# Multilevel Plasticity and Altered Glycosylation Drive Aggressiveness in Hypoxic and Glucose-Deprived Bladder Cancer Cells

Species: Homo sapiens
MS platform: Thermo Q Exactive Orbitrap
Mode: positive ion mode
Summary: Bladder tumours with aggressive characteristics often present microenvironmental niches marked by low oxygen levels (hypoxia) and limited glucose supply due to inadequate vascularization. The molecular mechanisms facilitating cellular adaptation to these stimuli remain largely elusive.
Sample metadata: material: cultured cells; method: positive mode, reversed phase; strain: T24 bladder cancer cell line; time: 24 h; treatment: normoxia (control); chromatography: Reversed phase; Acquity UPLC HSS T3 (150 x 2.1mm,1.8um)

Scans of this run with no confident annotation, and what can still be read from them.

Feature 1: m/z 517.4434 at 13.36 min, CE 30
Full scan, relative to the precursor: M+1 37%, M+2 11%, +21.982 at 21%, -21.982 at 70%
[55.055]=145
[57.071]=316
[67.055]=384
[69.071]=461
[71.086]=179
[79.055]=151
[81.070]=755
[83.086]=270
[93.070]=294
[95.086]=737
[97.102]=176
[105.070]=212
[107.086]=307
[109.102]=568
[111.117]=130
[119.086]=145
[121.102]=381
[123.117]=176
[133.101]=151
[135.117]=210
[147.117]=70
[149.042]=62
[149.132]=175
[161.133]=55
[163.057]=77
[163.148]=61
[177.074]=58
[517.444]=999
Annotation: Small ions: 161.133 C12H17+, 149.132 C11H17+, 147.117 C11H15+, 135.117 C10H15+, 133.101 C10H13+, 123.117 C9H15+, 121.102 C9H13+, 119.086 C9H11+, 111.117 C8H15+, 109.102 C8H13+, 107.086 C8H11+, 105.070 C8H9+, 97.102 C7H13+, 95.086 C7H11+, 93.070 C7H9+, 83.086 C6H11+, 81.070 C6H9+, 79.055 C6H7+, 71.086 C5H11+, 69.071 C5H9+, 67.055 C5H7+, 57.071 C4H9+, 55.055 C4H7+. No confident formula. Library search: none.

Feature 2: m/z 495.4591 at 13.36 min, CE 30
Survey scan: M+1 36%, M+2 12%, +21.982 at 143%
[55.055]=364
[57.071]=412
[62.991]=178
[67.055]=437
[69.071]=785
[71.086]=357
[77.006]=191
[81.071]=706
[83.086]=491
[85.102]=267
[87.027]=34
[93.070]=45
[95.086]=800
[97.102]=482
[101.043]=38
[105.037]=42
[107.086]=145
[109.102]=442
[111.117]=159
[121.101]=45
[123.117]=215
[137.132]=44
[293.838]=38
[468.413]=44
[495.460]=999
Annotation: Tentative composition C32H63OS+. Confidence 0.64.
Peak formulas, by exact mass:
  55.055 C4H7+
  57.071 C4H9+
  62.991 CH3OS+
  67.055 C5H7+
  69.071 C5H9+
  71.086 C5H11+
  77.006 C2H5OS+
  81.071 C6H9+
  83.086 C6H11+
  85.102 C6H13+
  87.027 C4H7S+
  93.070 C7H9+
  95.086 C7H11+
  97.102 C7H13+
  101.043 C5H9S+
  105.037 C4H9OS+
  107.086 C8H11+
  109.102 C8H13+
  111.117 C8H15+
  121.101 C9H13+
  123.117 C9H15+
  495.460 C32H63OS+ precursor

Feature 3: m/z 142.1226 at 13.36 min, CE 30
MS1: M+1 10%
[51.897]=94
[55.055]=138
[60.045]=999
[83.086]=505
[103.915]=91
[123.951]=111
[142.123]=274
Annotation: C8H16NO+; most likely C8H15NO as [M+H]+. No structure assigned. Confidence 0.90.
Candidates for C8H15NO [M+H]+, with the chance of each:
  0.47 N-Cyclohexylacetamide, CC(=O)NC1CCCCC1
  0.53 not listed
Peak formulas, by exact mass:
  55.055 C4H7+ (C4H9NO lost)
  60.045 C2H6NO+ (C6H10 lost)
  83.086 C6H11+ (C2H5NO lost)
  142.123 C8H16NO+ precursor

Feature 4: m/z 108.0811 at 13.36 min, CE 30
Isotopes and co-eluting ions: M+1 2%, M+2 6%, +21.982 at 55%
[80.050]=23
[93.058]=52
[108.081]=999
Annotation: C7H10N+; most likely C7H9N as [M+H]+. No structure assigned. Confidence 0.86.
Candidates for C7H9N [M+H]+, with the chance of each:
  0.21 3-ethylpyridine, CCc1cccnc1
  0.11 4-Methylaniline, Cc1ccc(N)cc1
  0.04 2-ethylpyridine, CCc1ccccn1
  0.04 4-ethylpyridine, CCc1ccncc1
  0.60 not listed
Peak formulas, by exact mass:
  80.050 C5H6N+ (C2H4 lost)
  93.058 C6H7N+•
  108.081 C7H10N+ precursor

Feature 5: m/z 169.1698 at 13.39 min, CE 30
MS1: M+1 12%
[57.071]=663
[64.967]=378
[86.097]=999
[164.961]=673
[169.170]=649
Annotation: C10H21N2+; most likely C10H20N2 as [M+H]+. No structure assigned. Confidence 0.77.
Candidates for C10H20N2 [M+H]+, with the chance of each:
  0.26 4-Piperidinopiperidine, C1CCN(C2CCNCC2)CC1
  0.04 3-butyl-2-propan-2-yl-2,4-dihydroimidazole, CCCCN1CC=NC1C(C)C
  0.70 not listed
Peak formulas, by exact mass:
  57.071 C4H9+ (C6H12N2 lost)
  86.097 C5H12N+ (C5H9N lost)
  169.170 C10H21N2+ precursor

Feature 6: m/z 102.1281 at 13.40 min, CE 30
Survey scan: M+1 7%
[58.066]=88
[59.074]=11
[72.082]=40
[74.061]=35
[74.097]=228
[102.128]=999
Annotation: Likely Triethylamine, CCN(CC)CC (C6H15N, [M+H]+). Likely class: Organonitrogen compounds. Confidence 0.76.
Candidates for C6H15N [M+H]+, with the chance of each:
  0.76 Triethylamine, CCN(CC)CC
  0.24 not listed
Peak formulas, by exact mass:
  58.066 C3H8N+ (C3H8 lost)
  72.082 C4H10N+ (C2H6 lost)
  74.097 C4H12N+ (C2H4 lost)
  102.128 C6H16N+ precursor

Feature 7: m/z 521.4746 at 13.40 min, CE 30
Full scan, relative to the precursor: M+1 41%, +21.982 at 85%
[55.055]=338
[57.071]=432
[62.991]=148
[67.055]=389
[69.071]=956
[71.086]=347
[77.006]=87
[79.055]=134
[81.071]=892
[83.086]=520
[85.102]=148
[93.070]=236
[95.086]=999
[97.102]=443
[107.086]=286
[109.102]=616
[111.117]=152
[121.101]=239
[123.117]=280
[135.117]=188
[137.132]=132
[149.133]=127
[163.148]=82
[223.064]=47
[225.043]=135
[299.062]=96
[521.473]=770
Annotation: Small ions: 163.148 C12H19+, 149.133 C11H17+, 137.132 C10H17+, 135.117 C10H15+, 123.117 C9H15+, 121.101 C9H13+, 111.117 C8H15+, 109.102 C8H13+, 107.086 C8H11+, 97.102 C7H13+, 95.086 C7H11+, 93.070 C7H9+, 85.102 C6H13+, 83.086 C6H11+, 81.071 C6H9+, 79.055 C6H7+, 71.086 C5H11+, 69.071 C5H9+, 67.055 C5H7+, 57.071 C4H9+, 55.055 C4H7+. Candidate ion formulas, none certain: C34H65OS+ 0.42. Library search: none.

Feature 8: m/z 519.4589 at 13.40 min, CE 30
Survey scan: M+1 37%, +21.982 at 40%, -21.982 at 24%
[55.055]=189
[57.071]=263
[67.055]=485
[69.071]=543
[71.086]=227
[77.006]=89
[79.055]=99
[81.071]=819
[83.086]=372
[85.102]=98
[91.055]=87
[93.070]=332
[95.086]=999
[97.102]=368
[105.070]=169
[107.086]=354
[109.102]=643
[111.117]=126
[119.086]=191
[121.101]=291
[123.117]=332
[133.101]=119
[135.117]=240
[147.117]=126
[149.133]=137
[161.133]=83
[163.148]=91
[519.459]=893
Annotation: Small ions: 163.148 C12H19+, 161.133 C12H17+, 149.133 C11H17+, 135.117 C10H15+, 133.101 C10H13+, 123.117 C9H15+, 121.101 C9H13+, 119.086 C9H11+, 111.117 C8H15+, 109.102 C8H13+, 107.086 C8H11+, 105.070 C8H9+, 97.102 C7H13+, 95.086 C7H11+, 93.070 C7H9+, 91.055 C7H7+, 85.102 C6H13+, 83.086 C6H11+, 81.071 C6H9+, 79.055 C6H7+, 71.086 C5H11+, 69.071 C5H9+, 67.055 C5H7+, 57.071 C4H9+, 55.055 C4H7+. Candidate ion formulas, none certain: C34H63OS+ 0.41. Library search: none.

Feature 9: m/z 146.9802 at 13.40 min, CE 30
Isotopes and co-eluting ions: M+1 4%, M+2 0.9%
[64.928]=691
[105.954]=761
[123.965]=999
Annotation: Reads as inorganic or metal-containing ion. Confidence 0.65.

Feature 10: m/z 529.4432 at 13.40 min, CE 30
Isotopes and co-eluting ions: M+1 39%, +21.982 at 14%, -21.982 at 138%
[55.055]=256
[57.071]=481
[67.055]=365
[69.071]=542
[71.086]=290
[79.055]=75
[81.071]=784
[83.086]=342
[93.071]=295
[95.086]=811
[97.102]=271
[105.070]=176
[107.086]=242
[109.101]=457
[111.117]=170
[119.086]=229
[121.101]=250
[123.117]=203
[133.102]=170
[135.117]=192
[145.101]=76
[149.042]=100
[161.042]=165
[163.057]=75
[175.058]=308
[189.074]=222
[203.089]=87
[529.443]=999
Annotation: Small ions: 145.101 C11H13+, 135.117 C10H15+, 133.102 C10H13+, 123.117 C9H15+, 121.101 C9H13+, 119.086 C9H11+, 111.117 C8H15+, 109.101 C8H13+, 107.086 C8H11+, 105.070 C8H9+, 97.102 C7H13+, 95.086 C7H11+, 93.071 C7H9+, 83.086 C6H11+, 81.071 C6H9+, 79.055 C6H7+, 71.086 C5H11+, 69.071 C5H9+, 67.055 C5H7+, 57.071 C4H9+, 55.055 C4H7+. No confident formula. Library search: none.

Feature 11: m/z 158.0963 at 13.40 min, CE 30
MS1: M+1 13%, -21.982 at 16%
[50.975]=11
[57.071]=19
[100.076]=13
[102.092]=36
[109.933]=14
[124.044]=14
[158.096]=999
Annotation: Tentative composition C11H12N+. This scan alone may not settle the call.

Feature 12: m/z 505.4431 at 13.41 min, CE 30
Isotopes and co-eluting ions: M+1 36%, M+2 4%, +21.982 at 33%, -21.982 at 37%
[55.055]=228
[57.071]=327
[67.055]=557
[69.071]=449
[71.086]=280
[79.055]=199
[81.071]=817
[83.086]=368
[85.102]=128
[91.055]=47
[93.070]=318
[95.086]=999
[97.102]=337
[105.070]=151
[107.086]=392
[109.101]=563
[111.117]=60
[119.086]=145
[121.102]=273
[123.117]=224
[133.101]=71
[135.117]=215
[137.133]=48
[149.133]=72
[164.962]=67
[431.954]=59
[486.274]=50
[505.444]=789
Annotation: Small ions: 149.133 C11H17+, 135.117 C10H15+, 133.101 C10H13+, 123.117 C9H15+, 121.102 C9H13+, 119.086 C9H11+, 111.117 C8H15+, 109.101 C8H13+, 107.086 C8H11+, 105.070 C8H9+, 97.102 C7H13+, 95.086 C7H11+, 93.070 C7H9+, 85.102 C6H13+, 83.086 C6H11+, 81.071 C6H9+, 79.055 C6H7+, 71.086 C5H11+, 69.071 C5H9+, 67.055 C5H7+, 57.071 C4H9+, 55.055 C4H7+. Candidate ion formulas, none certain: C33H61OS+ 0.44. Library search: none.

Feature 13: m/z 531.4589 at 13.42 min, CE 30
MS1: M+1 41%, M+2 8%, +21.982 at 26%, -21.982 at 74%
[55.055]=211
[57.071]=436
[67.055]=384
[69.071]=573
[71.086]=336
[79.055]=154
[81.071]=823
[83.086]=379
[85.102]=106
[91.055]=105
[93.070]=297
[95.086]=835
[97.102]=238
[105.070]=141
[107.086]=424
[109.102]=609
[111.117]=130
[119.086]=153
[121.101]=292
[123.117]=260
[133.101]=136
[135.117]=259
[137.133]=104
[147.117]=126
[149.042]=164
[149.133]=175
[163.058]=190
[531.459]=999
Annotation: Small ions: 149.133 C11H17+, 147.117 C11H15+, 137.133 C10H17+, 135.117 C10H15+, 133.101 C10H13+, 123.117 C9H15+, 121.101 C9H13+, 119.086 C9H11+, 111.117 C8H15+, 109.102 C8H13+, 107.086 C8H11+, 105.070 C8H9+, 97.102 C7H13+, 95.086 C7H11+, 93.070 C7H9+, 91.055 C7H7+, 85.102 C6H13+, 83.086 C6H11+, 81.071 C6H9+, 79.055 C6H7+, 71.086 C5H11+, 69.071 C5H9+, 67.055 C5H7+, 57.071 C4H9+, 55.055 C4H7+. No confident formula. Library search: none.

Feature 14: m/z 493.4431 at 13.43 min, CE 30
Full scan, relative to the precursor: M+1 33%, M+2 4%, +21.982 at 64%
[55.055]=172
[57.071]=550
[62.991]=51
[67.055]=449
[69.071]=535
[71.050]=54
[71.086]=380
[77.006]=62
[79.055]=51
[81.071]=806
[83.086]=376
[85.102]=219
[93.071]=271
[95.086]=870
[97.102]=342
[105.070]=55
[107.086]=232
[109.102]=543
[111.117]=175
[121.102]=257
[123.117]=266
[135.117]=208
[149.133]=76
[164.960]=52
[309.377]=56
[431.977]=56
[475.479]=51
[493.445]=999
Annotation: Small ions: 149.133 C11H17+, 135.117 C10H15+, 123.117 C9H15+, 121.102 C9H13+, 111.117 C8H15+, 109.102 C8H13+, 107.086 C8H11+, 105.070 C8H9+, 97.102 C7H13+, 95.086 C7H11+, 93.071 C7H9+, 85.102 C6H13+, 83.086 C6H11+, 81.071 C6H9+, 71.086 C5H11+, 71.050 C4H7O+, 69.071 C5H9+, 67.055 C5H7+, 57.071 C4H9+, 55.055 C4H7+. Candidate ion formulas, none certain: C32H61OS+ 0.48. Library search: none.

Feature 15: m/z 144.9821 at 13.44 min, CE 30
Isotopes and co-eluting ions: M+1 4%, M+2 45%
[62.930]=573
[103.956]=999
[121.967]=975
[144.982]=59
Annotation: Reads as inorganic or metal-containing ion. Confidence 0.80.
